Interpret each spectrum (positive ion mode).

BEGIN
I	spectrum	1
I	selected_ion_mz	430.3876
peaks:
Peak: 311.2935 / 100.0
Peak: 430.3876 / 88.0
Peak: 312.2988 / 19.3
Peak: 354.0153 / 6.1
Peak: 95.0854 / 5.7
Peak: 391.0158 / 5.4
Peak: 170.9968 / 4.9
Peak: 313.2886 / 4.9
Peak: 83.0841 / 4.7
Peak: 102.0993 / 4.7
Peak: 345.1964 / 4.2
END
Ion formula probably C25H52NO4+. Retention time: 320 s.
Peak assignments: 83.0841: C6H11+; 95.0854: C7H11+; 311.2935: C20H39O2+ (C5H13NO2 lost); 313.2886: C23H37+ (C2H15NO4 lost); 430.3876: C25H52NO4+ precursor

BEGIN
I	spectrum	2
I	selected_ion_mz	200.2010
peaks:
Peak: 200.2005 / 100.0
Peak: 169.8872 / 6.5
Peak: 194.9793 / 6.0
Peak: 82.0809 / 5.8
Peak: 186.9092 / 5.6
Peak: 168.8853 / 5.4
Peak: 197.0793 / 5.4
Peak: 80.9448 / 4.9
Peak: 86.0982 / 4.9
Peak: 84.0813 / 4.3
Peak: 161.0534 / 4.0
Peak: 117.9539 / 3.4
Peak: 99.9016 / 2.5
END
Composition C12H26NO+; not identified further. A better scan would help confirm this. Retention time: 323 s.

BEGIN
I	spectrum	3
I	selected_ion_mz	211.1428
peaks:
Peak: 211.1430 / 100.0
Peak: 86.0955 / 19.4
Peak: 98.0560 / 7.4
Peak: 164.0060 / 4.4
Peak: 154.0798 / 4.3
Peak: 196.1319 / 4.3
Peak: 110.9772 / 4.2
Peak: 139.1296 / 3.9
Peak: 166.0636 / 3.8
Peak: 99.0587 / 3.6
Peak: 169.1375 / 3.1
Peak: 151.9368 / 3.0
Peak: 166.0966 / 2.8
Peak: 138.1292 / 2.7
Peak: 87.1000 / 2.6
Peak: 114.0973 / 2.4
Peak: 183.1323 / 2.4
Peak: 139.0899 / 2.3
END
Composition C11H19N2O2+; not identified further. A better scan would help confirm this. Retention time: 334 s.

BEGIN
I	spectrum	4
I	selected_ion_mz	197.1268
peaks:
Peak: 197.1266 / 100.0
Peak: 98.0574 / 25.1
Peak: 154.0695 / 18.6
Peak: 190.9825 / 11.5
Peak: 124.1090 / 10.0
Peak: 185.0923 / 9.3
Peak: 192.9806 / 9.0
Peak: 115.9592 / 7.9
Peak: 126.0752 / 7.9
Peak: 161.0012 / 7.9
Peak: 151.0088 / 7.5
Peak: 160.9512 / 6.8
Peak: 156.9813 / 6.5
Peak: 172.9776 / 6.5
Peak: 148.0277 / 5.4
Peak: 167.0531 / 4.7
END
Ion formula probably C10H17N2O2+. A better scan would help confirm this. Retention time: 343 s.

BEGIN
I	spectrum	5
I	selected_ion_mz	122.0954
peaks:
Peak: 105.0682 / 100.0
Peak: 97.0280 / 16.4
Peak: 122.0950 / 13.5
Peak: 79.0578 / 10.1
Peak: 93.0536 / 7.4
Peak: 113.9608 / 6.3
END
Ion formula probably C8H12N+. A better scan would help confirm this. Retention time: 346 s.

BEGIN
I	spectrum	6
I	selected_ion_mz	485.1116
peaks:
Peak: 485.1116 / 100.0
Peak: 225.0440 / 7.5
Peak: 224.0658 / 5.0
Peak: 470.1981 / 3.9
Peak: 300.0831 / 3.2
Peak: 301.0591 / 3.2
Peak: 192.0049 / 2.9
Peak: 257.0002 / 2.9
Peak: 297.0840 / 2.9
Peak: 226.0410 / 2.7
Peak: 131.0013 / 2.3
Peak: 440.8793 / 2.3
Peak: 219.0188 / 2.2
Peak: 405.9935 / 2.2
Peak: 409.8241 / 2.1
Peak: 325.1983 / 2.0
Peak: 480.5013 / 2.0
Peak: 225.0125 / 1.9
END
Ion formula probably C23H21F3N2NaO3S+. This ion alone may not settle the call. Retention time: 355 s.

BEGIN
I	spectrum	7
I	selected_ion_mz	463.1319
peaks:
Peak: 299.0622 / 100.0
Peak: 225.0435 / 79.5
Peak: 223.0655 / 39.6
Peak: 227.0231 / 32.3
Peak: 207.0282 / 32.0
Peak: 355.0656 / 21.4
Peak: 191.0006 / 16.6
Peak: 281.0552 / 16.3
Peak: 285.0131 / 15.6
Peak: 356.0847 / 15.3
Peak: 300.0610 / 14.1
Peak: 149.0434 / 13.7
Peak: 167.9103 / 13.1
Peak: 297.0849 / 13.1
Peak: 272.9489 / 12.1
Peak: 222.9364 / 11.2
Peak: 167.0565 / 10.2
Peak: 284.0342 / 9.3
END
Ion formula probably C23H22F3N2O3S+. A better scan would help confirm this. Retention time: 356 s.
Peak assignments: 149.0434: C6H10FOS+

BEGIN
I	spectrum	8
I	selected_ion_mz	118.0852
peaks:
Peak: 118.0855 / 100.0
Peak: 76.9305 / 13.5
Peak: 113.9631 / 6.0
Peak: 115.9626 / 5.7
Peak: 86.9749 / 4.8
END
Ion formula probably C5H12NO2+. A better scan would help confirm this. Retention time: 359 s.

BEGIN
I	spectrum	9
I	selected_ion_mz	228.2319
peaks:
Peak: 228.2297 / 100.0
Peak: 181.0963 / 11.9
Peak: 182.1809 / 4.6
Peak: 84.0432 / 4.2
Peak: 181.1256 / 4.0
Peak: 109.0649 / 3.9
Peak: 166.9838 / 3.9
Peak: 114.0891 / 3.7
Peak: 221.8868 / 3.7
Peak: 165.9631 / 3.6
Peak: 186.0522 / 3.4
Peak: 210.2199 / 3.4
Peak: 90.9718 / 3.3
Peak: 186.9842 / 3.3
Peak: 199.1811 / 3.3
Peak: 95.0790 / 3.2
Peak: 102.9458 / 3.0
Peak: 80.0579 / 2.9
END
Ion formula probably C14H30NO+. A better scan would help confirm this. Retention time: 373 s.

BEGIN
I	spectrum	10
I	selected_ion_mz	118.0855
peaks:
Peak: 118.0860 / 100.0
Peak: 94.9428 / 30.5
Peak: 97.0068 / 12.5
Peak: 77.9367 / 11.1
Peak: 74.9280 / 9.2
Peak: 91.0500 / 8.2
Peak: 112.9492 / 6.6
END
Composition C5H12NO2+; not identified further. A better scan would help confirm this. Retention time: 389 s.

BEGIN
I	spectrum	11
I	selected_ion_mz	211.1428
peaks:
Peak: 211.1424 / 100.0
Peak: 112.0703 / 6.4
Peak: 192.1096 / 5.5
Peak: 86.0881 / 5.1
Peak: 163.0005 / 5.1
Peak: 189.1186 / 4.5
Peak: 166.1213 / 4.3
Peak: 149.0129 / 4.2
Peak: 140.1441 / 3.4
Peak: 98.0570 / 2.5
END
Ion formula probably C11H19N2O2+. A better scan would help confirm this. Retention time: 393 s.

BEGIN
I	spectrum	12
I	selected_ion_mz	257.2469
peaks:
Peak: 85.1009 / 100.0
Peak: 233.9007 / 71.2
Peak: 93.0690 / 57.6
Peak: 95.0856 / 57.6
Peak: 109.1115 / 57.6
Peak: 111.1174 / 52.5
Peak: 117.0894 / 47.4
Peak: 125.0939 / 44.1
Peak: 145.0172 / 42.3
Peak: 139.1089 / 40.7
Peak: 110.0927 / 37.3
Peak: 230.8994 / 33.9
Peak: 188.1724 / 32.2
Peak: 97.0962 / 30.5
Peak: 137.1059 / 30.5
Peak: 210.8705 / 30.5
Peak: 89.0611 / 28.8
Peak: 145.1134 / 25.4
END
Low-mass fragments fit 111.1174 C8H15+, 85.1009 C6H13+. Formula: undetermined. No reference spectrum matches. Retention time: 402 s.

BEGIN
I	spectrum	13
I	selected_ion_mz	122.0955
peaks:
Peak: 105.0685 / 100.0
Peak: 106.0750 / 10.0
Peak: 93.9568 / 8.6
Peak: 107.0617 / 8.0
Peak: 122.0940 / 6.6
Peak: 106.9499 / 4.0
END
Ion formula probably C8H12N+. Retention time: 407 s.
Peak assignments: 105.0685: C8H9+ (NH3 lost)

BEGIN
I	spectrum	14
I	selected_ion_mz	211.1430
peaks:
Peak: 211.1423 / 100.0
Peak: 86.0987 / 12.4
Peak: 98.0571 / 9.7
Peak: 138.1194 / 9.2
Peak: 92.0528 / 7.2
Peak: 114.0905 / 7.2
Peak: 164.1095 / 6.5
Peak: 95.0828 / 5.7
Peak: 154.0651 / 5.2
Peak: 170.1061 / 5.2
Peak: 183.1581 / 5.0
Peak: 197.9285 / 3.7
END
Composition C11H19N2O2+; not identified further. A better scan would help confirm this. Retention time: 424 s.

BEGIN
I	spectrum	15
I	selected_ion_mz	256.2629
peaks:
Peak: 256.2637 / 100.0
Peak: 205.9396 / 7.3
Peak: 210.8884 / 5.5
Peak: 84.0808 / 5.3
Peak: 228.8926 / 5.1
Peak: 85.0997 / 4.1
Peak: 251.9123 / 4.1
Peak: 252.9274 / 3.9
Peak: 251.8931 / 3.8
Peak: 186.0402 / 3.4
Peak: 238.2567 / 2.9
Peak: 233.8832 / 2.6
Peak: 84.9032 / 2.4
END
Ion formula probably C16H34NO+. Retention time: 427 s.

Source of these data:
Source given for the study: Homo sapiens
Mass spectrometer: maXis
Extract: SPE, 100% methanol elution
Material: culture supernatant
Medium: reinforced clostridial medium
Method: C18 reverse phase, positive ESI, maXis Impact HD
Strain: Propionibacterium acnes HL043PA2
Setting: anaerobic
Project: HMP cultures full set
